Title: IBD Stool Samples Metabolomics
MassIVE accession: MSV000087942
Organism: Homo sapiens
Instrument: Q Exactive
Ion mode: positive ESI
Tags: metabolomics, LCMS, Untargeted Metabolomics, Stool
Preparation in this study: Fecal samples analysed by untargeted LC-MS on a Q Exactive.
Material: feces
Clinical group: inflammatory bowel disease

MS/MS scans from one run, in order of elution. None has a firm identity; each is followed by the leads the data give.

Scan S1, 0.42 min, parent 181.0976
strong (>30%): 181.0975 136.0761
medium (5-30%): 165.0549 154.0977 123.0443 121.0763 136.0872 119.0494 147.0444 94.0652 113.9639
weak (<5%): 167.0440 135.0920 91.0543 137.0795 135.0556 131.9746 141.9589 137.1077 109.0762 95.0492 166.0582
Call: Ion formula probably C9H13N2O2+.
Fragment ions: 181.0975 C9H13N2O2+ (precursor); 136.0761 C8H10NO+ (loss of CH3NO); 135.0920 C8H11N2+ (loss of CH2O2); 135.0556 C7H7N2O+ (loss of C2H6O); 123.0443 C7H7O2+ (loss of C2H6N2); 121.0763 C7H9N2+ (loss of C2H4O2); 119.0494 C8H7O+ (loss of CH6N2O); 94.0652 C6H8N+ (loss of C3H5NO2); 91.0543 C7H7+ (loss of C2H6N2O2)

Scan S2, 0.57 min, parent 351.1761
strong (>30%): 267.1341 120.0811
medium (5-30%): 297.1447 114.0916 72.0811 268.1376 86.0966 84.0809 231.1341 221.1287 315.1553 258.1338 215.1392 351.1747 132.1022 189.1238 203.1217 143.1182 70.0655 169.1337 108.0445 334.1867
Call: Likely formula C14H26N2O8 ([M+H]+, ion C14H27N2O8+). A better scan would help confirm this.
Fragment ions: 351.1747 C14H27N2O8+ (precursor); 315.1553 C14H23N2O6+ (loss of 2 H2O); 297.1447 C14H21N2O5+ (loss of 3 H2O); 267.1341 C13H19N2O4+ (loss of CH8O4); 258.1338 C12H20NO5+ (loss of C2H7NO3); 231.1341 C10H19N2O4+ (loss of C4H8O4); 221.1287 C12H17N2O2+ (loss of C2H10O6); 215.1392 C10H19N2O3+ (loss of C4H8O5); 189.1238 C8H17N2O3+ (loss of C6H10O5); 169.1337 C9H17N2O+ (loss of C5H10O7); 143.1182 C7H15N2O+; 132.1022 C6H14NO2+; 120.0811 C8H10N+; 114.0916 C6H12NO+; 108.0445 C6H6NO+; 86.0966 C5H12N+; 84.0809 C5H10N+; 72.0811 C4H10N+; 70.0655 C4H8N+

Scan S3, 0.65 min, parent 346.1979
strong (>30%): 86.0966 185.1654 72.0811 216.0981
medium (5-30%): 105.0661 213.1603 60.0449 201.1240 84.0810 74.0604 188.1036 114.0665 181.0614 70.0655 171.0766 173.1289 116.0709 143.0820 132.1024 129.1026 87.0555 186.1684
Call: Likely formula C15H27N3O6 ([M+H]+, ion C15H28N3O6+).
Candidates for C15H27N3O6 [M+H]+, with the chance of each: Val-Leu-Asp, CC(C)CC(NC(=O)C(N)C(C)C)C(=O)NC(CC(=O)O)C(=O)O: 0.11; Val-Ile-Asp, CCC(C)C(NC(=O)C(N)C(C)C)C(=O)NC(CC(=O)O)C(=O)O: 0.05; Leu-Val-Asp, CC(C)CC(N)C(=O)NC(C(=O)NC(CC(=O)O)C(=O)O)C(C)C: 0.03; other: 0.81
Fragment ions: 216.0981 C8H14N3O4+ (loss of C7H14O2); 213.1603 C11H21N2O2+ (loss of C4H7NO4); 201.1240 C9H17N2O3+ (loss of C6H11NO3); 188.1036 C7H14N3O3+ (loss of C8H14O3); 185.1654 C10H21N2O+ (loss of C5H7NO5); 181.0614 C8H9N2O3+ (loss of C7H19NO3); 173.1289 C8H17N2O2+ (loss of C7H11NO4); 171.0766 C7H11N2O3+ (loss of C8H17NO3); 143.0820 C6H11N2O2+; 132.1024 C6H14NO2+; 129.1026 C6H13N2O+; 116.0709 C5H10NO2+; 114.0665 C4H8N3O+; 105.0661 C3H9N2O2+; 87.0555 C3H7N2O+; 86.0966 C5H12N+; 84.0810 C5H10N+; 74.0604 C3H8NO+; 72.0811 C4H10N+; 70.0655 C4H8N+; 60.0449 C2H6NO+

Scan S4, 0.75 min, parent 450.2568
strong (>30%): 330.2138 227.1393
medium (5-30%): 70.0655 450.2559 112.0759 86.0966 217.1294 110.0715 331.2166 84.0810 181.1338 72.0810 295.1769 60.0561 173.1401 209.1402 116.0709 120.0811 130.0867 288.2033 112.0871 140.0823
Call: Ion formula probably C18H36N5O8+.
Fragment ions: 450.2559 C18H36N5O8+ (precursor); 330.2138 C14H28N5O4+ (loss of C4H8O4); 288.2033 C12H26N5O3+ (loss of C6H10O5); 227.1393 C11H19N2O3+; 217.1294 C8H17N4O3+; 209.1402 C10H17N4O+; 181.1338 C10H17N2O+; 173.1401 C7H17N4O+; 140.0823 C6H10N3O+; 130.0867 C6H12NO2+; 120.0811 C8H10N+; 116.0709 C5H10NO2+; 112.0871 C5H10N3+; 112.0759 C6H10NO+; 110.0715 C5H8N3+; 86.0966 C5H12N+; 84.0810 C5H10N+; 72.0810 C4H10N+; 70.0655 C4H8N+

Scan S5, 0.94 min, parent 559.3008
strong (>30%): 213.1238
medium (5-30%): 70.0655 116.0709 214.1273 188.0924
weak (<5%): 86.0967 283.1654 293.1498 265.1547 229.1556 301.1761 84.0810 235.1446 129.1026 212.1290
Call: Fragments with one fitting formula: 116.0709 C5H10NO2+, 70.0655 C4H8N+. Commonly read as 70.0655 (proline immonium), though other structures fit. Ranked ion formulas (unconfirmed): C30H43N2O8+, score 0.09.

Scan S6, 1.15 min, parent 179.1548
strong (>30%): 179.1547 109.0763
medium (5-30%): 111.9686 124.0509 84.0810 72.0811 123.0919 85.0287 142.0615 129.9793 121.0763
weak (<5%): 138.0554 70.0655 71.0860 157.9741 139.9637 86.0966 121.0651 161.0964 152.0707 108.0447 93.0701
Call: Neutral losses: C4H8 to 123.0919. Fragments with one fitting formula: 123.0919 C7H11N2+, 121.0763 C7H9N2+, 109.0763 C6H9N2+, 93.0701 C7H9+, 86.0966 C5H12N+, 84.0810 C5H10N+, 72.0811 C4H10N+, 71.0860 C5H11+, 70.0655 C4H8N+. Commonly read as 84.0810 (lysine or pipecolate immonium), though other structures fit.

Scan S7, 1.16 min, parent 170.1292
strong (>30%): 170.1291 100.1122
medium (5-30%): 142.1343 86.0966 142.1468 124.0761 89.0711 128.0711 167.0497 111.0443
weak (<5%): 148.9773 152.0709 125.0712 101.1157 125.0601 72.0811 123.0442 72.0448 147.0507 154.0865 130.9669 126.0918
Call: Ion formula probably C8H16N3O+.
Fragment ions: 170.1291 C8H16N3O+ (precursor); 142.1343 C7H16N3+ (loss of CO); 126.0918 C7H12NO+ (loss of CH4N2); 125.0712 C6H9N2O+ (loss of C2H7N); 124.0761 C7H10NO+ (loss of CH6N2); 100.1122 C6H14N+ (loss of C2H2N2O); 89.0711 C3H9N2O+ (loss of C5H7N); 86.0966 C5H12N+ (loss of C3H4N2O); 72.0811 C4H10N+ (loss of C4H6N2O); 72.0448 C3H6NO+ (loss of C5H10N2)

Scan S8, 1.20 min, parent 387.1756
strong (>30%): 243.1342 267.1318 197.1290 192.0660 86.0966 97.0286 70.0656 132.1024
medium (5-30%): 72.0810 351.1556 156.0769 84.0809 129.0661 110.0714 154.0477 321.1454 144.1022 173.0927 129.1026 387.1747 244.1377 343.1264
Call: Neutral losses: 2 H2O to 351.1556. Fragments with one fitting formula: 173.0927 C7H13N2O3+, 156.0769 C6H10N3O2+, 144.1022 C7H14NO2+, 132.1024 C6H14NO2+, 129.1026 C6H13N2O+, 129.0661 C5H9N2O2+, 110.0714 C5H8N3+, 97.0286 C5H5O2+, 86.0966 C5H12N+, 84.0809 C5H10N+, 72.0810 C4H10N+, 70.0656 C4H8N+. Commonly read as 110.0714 (histidine immonium), 86.0966 (leucine or isoleucine immonium), 84.0809 (lysine or pipecolate immonium), though other structures fit. Ranked ion formulas (unconfirmed): C17H27N2O8+, score 0.25.

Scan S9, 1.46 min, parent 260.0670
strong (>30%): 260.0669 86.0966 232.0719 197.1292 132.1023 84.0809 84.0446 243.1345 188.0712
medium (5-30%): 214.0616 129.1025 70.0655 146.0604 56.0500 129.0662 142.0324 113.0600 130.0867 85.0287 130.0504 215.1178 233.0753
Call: Ion formula probably C12H10N3O4+. A better scan would help confirm this.

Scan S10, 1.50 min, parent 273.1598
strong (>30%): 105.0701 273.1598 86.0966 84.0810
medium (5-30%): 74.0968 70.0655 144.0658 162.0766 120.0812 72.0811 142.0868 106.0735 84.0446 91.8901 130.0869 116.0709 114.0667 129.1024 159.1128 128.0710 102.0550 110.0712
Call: Ion formula probably C16H21N2O2+.
Fragment ions: 273.1598 C16H21N2O2+ (precursor); 159.1128 C7H15N2O2+ (loss of C9H6); 142.0868 C7H12NO2+ (loss of C9H9N); 130.0869 C6H12NO2+ (loss of C10H9N); 129.1024 C6H13N2O+ (loss of C10H8O); 128.0710 C6H10NO2+ (loss of C10H11N); 120.0812 C8H10N+ (loss of C8H11NO2); 116.0709 C5H10NO2+ (loss of C11H11N); 105.0701 C8H9+ (loss of C8H12N2O2); 102.0550 C4H8NO2+ (loss of C12H13N); 86.0966 C5H12N+ (loss of C11H9NO2); 84.0810 C5H10N+ (loss of C11H11NO2); 84.0446 C4H6NO+ (loss of C12H15NO); 74.0968 C4H12N+ (loss of C12H9NO2); 72.0811 C4H10N+; 70.0655 C4H8N+

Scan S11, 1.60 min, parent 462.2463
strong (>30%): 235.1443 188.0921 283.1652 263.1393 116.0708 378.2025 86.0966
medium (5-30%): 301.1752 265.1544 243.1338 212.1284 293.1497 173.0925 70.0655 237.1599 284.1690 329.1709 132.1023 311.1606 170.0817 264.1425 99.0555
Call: Likely formula C20H35N3O9 ([M+H]+, ion C20H36N3O9+).
Candidates for C20H35N3O9 [M+H]+, with the chance of each: CC(C)CC(NC(=O)C(C)NCC(=O)C(O)C(O)C(O)CO)C(=O)N1CCCC1C(=O)O (in silico): 0.07; CCC(C)C(NC(=O)C(C)NCC(=O)C(O)C(O)C(O)CO)C(=O)N1CCCC1C(=O)O (in silico): 0.05; other: 0.88
Fragment ions: 378.2025 C19H28N3O5+ (loss of CH8O4); 329.1709 C15H25N2O6+ (loss of C5H11NO3); 311.1606 C15H23N2O5+ (loss of C5H13NO4); 283.1652 C14H23N2O4+ (loss of C6H13NO5); 265.1544 C14H21N2O3+ (loss of C6H15NO6); 243.1338 C11H19N2O4+; 237.1599 C13H21N2O2+; 235.1443 C13H19N2O2+; 212.1284 C11H18NO3+; 188.0921 C8H14NO4+; 173.0925 C7H13N2O3+; 170.0817 C8H12NO3+; 132.1023 C6H14NO2+; 116.0708 C5H10NO2+; 99.0555 C4H7N2O+; 86.0966 C5H12N+; 70.0655 C4H8N+

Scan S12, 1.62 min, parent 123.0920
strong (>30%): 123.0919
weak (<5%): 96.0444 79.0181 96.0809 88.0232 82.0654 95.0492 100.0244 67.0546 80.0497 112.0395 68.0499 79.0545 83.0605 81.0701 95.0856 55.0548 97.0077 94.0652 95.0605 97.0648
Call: Ion formula probably C7H11N2+. This spectrum alone may not be enough to confirm it.

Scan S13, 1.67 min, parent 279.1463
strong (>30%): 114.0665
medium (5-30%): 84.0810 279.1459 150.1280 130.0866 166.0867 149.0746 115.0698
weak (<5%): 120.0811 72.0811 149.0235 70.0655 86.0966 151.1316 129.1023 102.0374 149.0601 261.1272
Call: Ion formula probably C13H19N4O3+.
Fragment ions: 279.1459 C13H19N4O3+ (precursor); 166.0867 C9H12NO2+ (loss of C4H7N3O); 150.1280 C10H16N+ (loss of C3H3N3O3); 149.0235 C8H5O3+ (loss of C5H14N4); 130.0866 C6H12NO2+ (loss of C7H7N3O); 120.0811 C8H10N+ (loss of C5H9N3O3); 114.0665 C4H8N3O+ (loss of C9H11NO2); 84.0810 C5H10N+ (loss of C8H9N3O3); 72.0811 C4H10N+

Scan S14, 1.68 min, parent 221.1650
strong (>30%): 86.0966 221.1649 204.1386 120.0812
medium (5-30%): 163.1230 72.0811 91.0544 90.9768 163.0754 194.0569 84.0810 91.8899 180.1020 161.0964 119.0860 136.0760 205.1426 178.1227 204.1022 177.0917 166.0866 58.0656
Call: Likely formula C13H20N2O ([M+H]+, ion C13H21N2O+).
Candidates for C13H20N2O [M+H]+, with the chance of each: prilocaine, CCCNC(C)C(=O)Nc1ccccc1C: 0.17; N-(5-aminopentyl)-2-phenylacetamide, NCCCCCNC(=O)Cc1ccccc1 (in silico): 0.05; other: 0.78
Fragment ions: 221.1649 C13H21N2O+ (precursor); 204.1386 C13H18NO+ (loss of NH3); 178.1227 C11H16NO+ (loss of C2H5N); 163.1230 C10H15N2+ (loss of C3H6O); 161.0964 C11H13O+ (loss of C2H8N2); 136.0760 C8H10NO+ (loss of C5H11N); 120.0812 C8H10N+ (loss of C5H11NO); 119.0860 C9H11+ (loss of C4H10N2O); 91.0544 C7H7+ (loss of C6H14N2O); 86.0966 C5H12N+ (loss of C8H9NO); 84.0810 C5H10N+ (loss of C8H11NO); 72.0811 C4H10N+ (loss of C9H11NO); 58.0656 C3H8N+ (loss of C10H13NO)

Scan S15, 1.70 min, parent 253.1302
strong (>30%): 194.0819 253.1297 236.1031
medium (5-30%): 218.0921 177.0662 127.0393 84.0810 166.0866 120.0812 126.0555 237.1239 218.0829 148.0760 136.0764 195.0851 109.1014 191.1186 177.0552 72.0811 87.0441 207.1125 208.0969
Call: Neutral losses: NH3 to 236.1031. Ranked ion formulas (unconfirmed): C11H17N4O3+, score 0.89. The first would be C11H16N4O3 as [M+H]+. Under C11H17N4O3+: main product ions: 236.1031 C11H14N3O3+, 218.0921 C11H12N3O2+, 194.0819 C10H12NO3+, 177.0662 C9H9N2O2+, 166.0866 C9H12NO2+, 148.0760 C9H10NO+, 136.0764 C8H10NO+, 127.0393 C6H7O3+, 126.0555 C6H8NO2+, 120.0812 C8H10N+, 109.1014 C8H13+, 87.0441 C4H7O2+, 84.0810 C5H10N+, 72.0811 C4H10N+.

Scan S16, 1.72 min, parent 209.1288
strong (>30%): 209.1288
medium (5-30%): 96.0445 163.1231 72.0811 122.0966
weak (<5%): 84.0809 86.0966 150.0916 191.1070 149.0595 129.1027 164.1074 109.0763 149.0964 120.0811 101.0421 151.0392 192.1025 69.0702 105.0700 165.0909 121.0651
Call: Ion formula probably C11H17N2O2+.
Fragment ions: 209.1288 C11H17N2O2+ (precursor); 192.1025 C11H14NO2+ (loss of NH3); 165.0909 C10H13O2+ (loss of CH4N2); 164.1074 C10H14NO+ (loss of CH3NO); 163.1231 C10H15N2+ (loss of CH2O2); 150.0916 C9H12NO+ (loss of C2H5NO); 149.0964 C10H13O+ (loss of CH4N2O); 149.0595 C9H9O2+ (loss of C2H8N2); 129.1027 C6H13N2O+ (loss of C5H4O); 122.0966 C8H12N+ (loss of C3H5NO2); 121.0651 C8H9O+ (loss of C3H8N2O); 120.0811 C8H10N+ (loss of C3H7NO2); 109.0763 C6H9N2+ (loss of C5H8O2); 105.0700 C8H9+ (loss of C3H8N2O2); 96.0445 C5H6NO+ (loss of C6H11NO); 86.0966 C5H12N+ (loss of C6H5NO2); 84.0809 C5H10N+ (loss of C6H7NO2); 72.0811 C4H10N+ (loss of C7H7NO2); 69.0702 C5H9+ (loss of C6H8N2O2)

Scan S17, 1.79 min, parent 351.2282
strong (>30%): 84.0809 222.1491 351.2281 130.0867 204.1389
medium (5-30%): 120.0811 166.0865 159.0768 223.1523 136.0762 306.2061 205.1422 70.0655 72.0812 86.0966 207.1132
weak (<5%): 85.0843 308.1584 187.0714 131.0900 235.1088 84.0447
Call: Ion formula probably C19H31N2O4+. A better scan would help confirm this.
Fragment ions: 351.2281 C19H31N2O4+ (precursor); 306.2061 C18H28NO3+ (loss of CH3NO); 222.1491 C13H20NO2+ (loss of C6H11NO2); 207.1132 C11H15N2O2+ (loss of C8H16O2); 204.1389 C13H18NO+ (loss of C6H13NO3); 187.0714 C7H11N2O4+ (loss of C12H20); 166.0865 C9H12NO2+ (loss of C10H19NO2); 159.0768 C6H11N2O3+ (loss of C13H20O); 136.0762 C8H10NO+; 130.0867 C6H12NO2+; 120.0811 C8H10N+; 86.0966 C5H12N+; 84.0809 C5H10N+; 72.0812 C4H10N+; 70.0655 C4H8N+

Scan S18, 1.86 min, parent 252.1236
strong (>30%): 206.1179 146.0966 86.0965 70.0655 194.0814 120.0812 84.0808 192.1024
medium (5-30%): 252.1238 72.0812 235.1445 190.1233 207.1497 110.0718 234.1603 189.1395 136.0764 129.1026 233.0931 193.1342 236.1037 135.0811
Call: Likely formula C13H17NO4 ([M+H]+, ion C13H18NO4+).
Candidates for C13H17NO4 [M+H]+, with the chance of each: 1-methyl hydrogen 3-phenyl-2(s),2'(s)-iminodipropionate, COC(=O)C(Cc1ccccc1)NC(C)C(=O)O: 0.18; 3-methyl-2-[(2-phenoxyacetyl)amino]butanoic acid, CC(C)C(NC(=O)COc1ccccc1)C(=O)O: 0.14; 2-(3-phenylpropylamino)butanedioic acid, O=C(O)CC(NCCCc1ccccc1)C(=O)O: 0.05; other: 0.63
Fragment ions: 252.1238 C13H18NO4+ (precursor); 206.1179 C12H16NO2+ (loss of CH2O2); 194.0814 C10H12NO3+ (loss of C3H6O); 192.1024 C11H14NO2+ (loss of C2H4O2); 190.1233 C12H16NO+ (loss of CH2O3); 146.0966 C10H12N+ (loss of C3H6O4); 136.0764 C8H10NO+ (loss of C5H8O3); 135.0811 C9H11O+ (loss of C4H7NO3); 120.0812 C8H10N+ (loss of C5H8O4); 86.0965 C5H12N+ (loss of C8H6O4); 84.0808 C5H10N+ (loss of C8H8O4); 72.0812 C4H10N+ (loss of C9H8O4); 70.0655 C4H8N+ (loss of C9H10O4)

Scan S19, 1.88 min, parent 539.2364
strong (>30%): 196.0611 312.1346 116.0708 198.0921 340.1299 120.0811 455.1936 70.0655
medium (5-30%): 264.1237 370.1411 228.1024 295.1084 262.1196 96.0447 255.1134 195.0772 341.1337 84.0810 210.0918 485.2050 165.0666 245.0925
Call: Neutral losses: 3 H2O to 485.2050. Fragments with one fitting formula: 120.0811 C8H10N+, 116.0708 C5H10NO2+, 96.0447 C5H6NO+, 84.0810 C5H10N+, 70.0655 C4H8N+. Commonly read as 120.0811 (phenylalanine immonium), 70.0655 (proline immonium), though other structures fit.

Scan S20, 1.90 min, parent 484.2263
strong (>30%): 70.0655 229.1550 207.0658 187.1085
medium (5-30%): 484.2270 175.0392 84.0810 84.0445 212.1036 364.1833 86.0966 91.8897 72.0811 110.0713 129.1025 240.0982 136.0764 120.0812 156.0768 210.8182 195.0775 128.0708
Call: Likely formula C20H35N3O9 ([M+Na]+, ion C20H35N3NaO9+). This ion alone may not settle the call.
Fragment ions: 484.2270 C20H35N3NaO9+ (precursor); 240.0982 C10H14N3O4+; 229.1550 C11H21N2O3+; 212.1036 C9H14N3O3+; 207.0658 C11H11O4+; 187.1085 C8H15N2O3+; 175.0392 C10H7O3+; 156.0768 C6H10N3O2+; 136.0764 C8H10NO+; 129.1025 C6H13N2O+; 128.0708 C6H10NO2+; 120.0812 C8H10N+; 110.0713 C5H8N3+; 86.0966 C5H12N+; 84.0810 C5H10N+; 84.0445 C4H6NO+; 72.0811 C4H10N+; 70.0655 C4H8N+

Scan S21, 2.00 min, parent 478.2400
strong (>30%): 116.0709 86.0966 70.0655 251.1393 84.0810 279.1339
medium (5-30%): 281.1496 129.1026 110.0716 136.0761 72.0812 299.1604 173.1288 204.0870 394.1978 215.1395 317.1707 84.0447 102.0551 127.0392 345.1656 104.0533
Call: Fragments with one fitting formula: 173.1288 C8H17N2O2+, 136.0761 C8H10NO+, 129.1026 C6H13N2O+, 127.0392 C6H7O3+, 116.0709 C5H10NO2+, 110.0716 C5H8N3+, 102.0551 C4H8NO2+, 86.0966 C5H12N+, 84.0810 C5H10N+, 84.0447 C4H6NO+, 72.0812 C4H10N+, 70.0655 C4H8N+. Commonly read as 136.0761 (tyrosine immonium), 110.0716 (histidine immonium), 86.0966 (leucine or isoleucine immonium), though other structures fit. Ranked ion formulas (unconfirmed): C20H36N3O10+, score 0.33.

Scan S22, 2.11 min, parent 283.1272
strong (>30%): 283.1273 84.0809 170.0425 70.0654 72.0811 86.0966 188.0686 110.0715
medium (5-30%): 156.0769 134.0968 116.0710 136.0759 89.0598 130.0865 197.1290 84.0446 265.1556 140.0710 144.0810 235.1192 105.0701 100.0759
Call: Ion formula probably C11H20N2NaO5+. This spectrum alone may not be enough to confirm it.
Fragment ions: 283.1273 C11H20N2NaO5+ (precursor); 197.1290 C10H17N2O2+ (loss of CH3NaO3); 170.0425 C5H9NNaO4+ (loss of C6H11NO); 144.0810 C10H10N+ (loss of CH10NNaO5); 140.0710 C7H10NO2+ (loss of C4H10NNaO3); 136.0759 C8H10NO+ (loss of C3H10NNaO4); 134.0968 C9H12N+ (loss of C2H8NNaO5); 130.0865 C6H12NO2+ (loss of C5H8NNaO3); 116.0710 C5H10NO2+ (loss of C6H10NNaO3); 105.0701 C8H9+ (loss of C3H11N2NaO5); 100.0759 C5H10NO+ (loss of C6H10NNaO4); 89.0598 C4H9O2+ (loss of C7H11N2NaO3); 86.0966 C5H12N+ (loss of C6H8NNaO5); 84.0809 C5H10N+ (loss of C6H10NNaO5); 84.0446 C4H6NO+ (loss of C7H14NNaO4); 72.0811 C4H10N+; 70.0654 C4H8N+
